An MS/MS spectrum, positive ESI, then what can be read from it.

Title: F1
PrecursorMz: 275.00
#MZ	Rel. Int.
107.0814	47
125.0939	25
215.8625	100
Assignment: Reads as inorganic or metal-containing ion. This scan alone may not settle the call. Retention 987 s.

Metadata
Source: Mus musculus
MS platform: ABI Sciex 5600 TripleTOF
This injection: treatment: none (chow diet); genotype: Ahr heterozygous (Ahr+/-); material: serum; chromatography: Reversed phase; ACQUITY UPLC BEH C18 (100 x 2.1mm,1.7um)
Dataset: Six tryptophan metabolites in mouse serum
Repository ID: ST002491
